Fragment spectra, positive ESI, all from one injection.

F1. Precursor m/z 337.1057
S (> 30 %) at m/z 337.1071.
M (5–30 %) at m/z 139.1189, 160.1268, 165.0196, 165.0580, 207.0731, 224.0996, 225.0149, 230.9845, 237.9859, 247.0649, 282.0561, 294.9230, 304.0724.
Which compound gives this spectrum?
Best ion formula, uncertain: C20H17O5+. This scan alone may not settle the call. Elutes at 3.3 min.

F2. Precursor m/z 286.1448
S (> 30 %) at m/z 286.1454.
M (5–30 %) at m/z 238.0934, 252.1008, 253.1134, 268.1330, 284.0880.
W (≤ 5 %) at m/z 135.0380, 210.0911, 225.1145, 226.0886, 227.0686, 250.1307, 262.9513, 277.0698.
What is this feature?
C17H20NO3+; most likely C17H19NO3 as [M+H]+. No structure assigned. Elutes at 3.3 min.

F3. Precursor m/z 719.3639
S (> 30 %) at m/z 719.3613 [precursor].
M (5–30 %) at m/z 353.0925, 368.1060, 398.1022, 683.3362, 701.3534 [C36H54NaO12+ (H2O lost)], 702.3499, 717.3240.
W (≤ 5 %) at m/z 133.1019 [C10H13+], 189.0974, 507.3659, 541.2875, 648.2072, 665.3333.
Which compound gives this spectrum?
C36H56NaO13+; most likely C36H56O13 as [M+Na]+. No structure assigned. This ion alone may not settle the call. Confidence 0.86. Elutes at 3.1 min.

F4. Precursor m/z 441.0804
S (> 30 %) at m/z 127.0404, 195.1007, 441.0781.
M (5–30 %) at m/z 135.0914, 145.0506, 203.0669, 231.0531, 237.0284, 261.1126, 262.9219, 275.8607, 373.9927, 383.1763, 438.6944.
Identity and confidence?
Best ion formula, uncertain: C20H18NaO10+. This ion alone may not settle the call. Elutes at 3.3 min.

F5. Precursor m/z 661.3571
S (> 30 %) at m/z 119.0843, 133.1014 [C10H13+], 337.1053, 463.2830 [C30H39O4+], 481.2976 [C30H41O5+], 643.3439, 661.3606 [precursor].
M (5–30 %) at m/z 137.0970 [C9H13O+], 161.0973 [C11H13O+], 211.1597, 263.1351, 279.2116 [C21H27+], 482.2990, 644.3555.
Which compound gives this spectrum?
Best ion formula, uncertain: C36H53O11+. Confidence 0.58. Elutes at 3.1 min.

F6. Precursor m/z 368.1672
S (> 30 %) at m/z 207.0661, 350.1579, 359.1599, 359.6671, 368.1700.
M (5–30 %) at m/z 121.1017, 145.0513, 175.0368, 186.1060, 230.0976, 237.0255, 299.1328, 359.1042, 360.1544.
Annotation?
Neutral losses: H2O to 350.1579. Fragments with one fitting formula: 121.1017 C9H13+. Elutes at 3.1 min.

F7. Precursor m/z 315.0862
S (> 30 %) at m/z 267.0649 [C16H11O4+ (CH4O2 lost)].
M (5–30 %) at m/z 149.0596 [C9H9O2+], 228.0616, 229.0861 [C14H13O3+ (C3H2O3 lost)], 268.0714, 313.1041, 313.1466, 315.0842.
W (≤ 5 %) at m/z 150.0629, 269.0378, 273.0630, 281.0618, 286.7839, 310.9189.
Which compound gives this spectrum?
Best ion formula, uncertain: C17H15O6+. Confidence 0.81. Elutes at 3.2 min.

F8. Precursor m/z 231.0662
S (> 30 %) at m/z 189.0562 [C11H9O3+ (C2H2O lost)], 231.0667 [precursor].
M (5–30 %) at m/z 133.0657 [C9H9O+ (C4H2O3 lost)], 190.0565.
W (≤ 5 %) at m/z 115.0570.
Best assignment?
The ion is C13H11O4+. This scan alone may not settle the call. Confidence 0.94. Elutes at 3.0 min.

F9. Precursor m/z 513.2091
S (> 30 %) at m/z 513.2106 [precursor].
M (5–30 %) at m/z 201.1651 [C15H21+], 203.1800, 399.1778 [C21H28NaO6+], 469.2213 [C25H34NaO7+ (CO2 lost)], 495.2016 [C26H32NaO8+ (H2O lost)].
W (≤ 5 %) at m/z 133.0503 [C5H9O4+], 159.1171 [C12H15+], 205.0516 [C11H9O4+], 400.1955, 417.1887 [C21H30NaO7+ (C5H4O2 lost)], 451.2003, 470.2230, 475.2180.
Annotation?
Best ion formula, uncertain: C26H34NaO9+. Confidence 0.84. Elutes at 3.1 min.

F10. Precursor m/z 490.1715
S (> 30 %) at m/z 224.1081 [C15H14NO+], 242.1189 [C15H16NO2+].
M (5–30 %) at m/z 105.0342 [C7H5O+], 225.1105, 243.1208.
What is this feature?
Best ion formula, uncertain: C24H28NO10+. Confidence 0.77. Elutes at 3.0 min.

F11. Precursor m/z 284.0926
S (> 30 %) at m/z 228.0662 [C13H10NO3+ (C3H4O lost)], 256.0616 [C14H10NO4+ (C2H4 lost)], 284.0929 [precursor].
M (5–30 %) at m/z 229.0690.
W (≤ 5 %) at m/z 186.0597.
Identity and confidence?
Best ion formula, uncertain: C16H14NO4+. This scan alone may not settle the call. Confidence 0.81. Elutes at 3.0 min.

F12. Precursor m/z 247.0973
S (> 30 %) at m/z 229.0870 [C14H13O3+ (H2O lost)], 247.0990 [precursor].
M (5–30 %) at m/z 173.0619 [C11H9O2+ (C3H6O2 lost)], 185.0625, 211.0774 [C14H11O2+ (2 H2O lost)], 213.0533, 214.0624, 230.0894, 245.1178.
W (≤ 5 %) at m/z 129.0728, 153.0734, 190.0606, 197.0654, 243.0704.
Annotation?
The ion is C14H15O4+. This scan alone may not settle the call. Confidence 0.93. Elutes at 3.2 min.
Structure candidates for C14H14O4 [M+H]+, most likely first: Marmesin, CC(C)(O)C1Cc2cc3ccc(=O)oc3cc2O1 (0.20); CC1(C)Oc2ccc3ccc(=O)oc3c2CC1O (0.14); Aegelinol, CC1(C)Oc2cc3oc(=O)ccc3cc2CC1O (0.13); not listed (0.53)

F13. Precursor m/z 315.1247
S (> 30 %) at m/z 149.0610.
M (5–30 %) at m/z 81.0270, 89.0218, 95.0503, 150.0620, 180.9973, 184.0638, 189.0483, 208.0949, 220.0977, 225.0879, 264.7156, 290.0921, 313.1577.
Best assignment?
The ion is C18H19O5+. This scan alone may not settle the call. Some main peaks are unassigned, so the spectrum may be mixed. Elutes at 3.1 min.

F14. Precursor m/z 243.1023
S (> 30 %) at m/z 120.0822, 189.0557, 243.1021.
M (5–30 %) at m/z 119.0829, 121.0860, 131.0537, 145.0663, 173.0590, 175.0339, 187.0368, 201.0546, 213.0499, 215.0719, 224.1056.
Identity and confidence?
Neutral losses: C2H4 to 215.0719. Fragments with one fitting formula: 120.0822 C8H10N+. Commonly read as 120.0822 (phenylalanine immonium), though other structures fit. Elutes at 3.1 min.

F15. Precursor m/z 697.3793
S (> 30 %) at m/z 133.1013 [C10H13+], 463.2839, 481.2953, 643.3511 [C36H51O10+ (3 H2O lost)], 661.3607 [C36H53O11+ (2 H2O lost)].
M (5–30 %) at m/z 107.0843, 119.0857 [C9H11+], 135.1193, 171.1191 [C13H15+], 263.1298 [C15H19O4+], 482.2963, 499.3068 [C30H43O6+], 644.3503, 662.3577.
What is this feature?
C36H57O13+; most likely C36H56O13 as [M+H]+. No structure assigned. Confidence 0.83. Elutes at 3.1 min.

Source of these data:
Source: Citrus sinensis
Mass spectrometer: maXis 4G
Preparation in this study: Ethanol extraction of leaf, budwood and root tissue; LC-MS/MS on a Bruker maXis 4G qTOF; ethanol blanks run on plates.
Health: Survivor
Extract: ethanol
Setting: orchard grove
Material: Roots
Genotype: rootstock Sour Orange
Strain: Parson Brown scion
Disease rating: 1.5
Project: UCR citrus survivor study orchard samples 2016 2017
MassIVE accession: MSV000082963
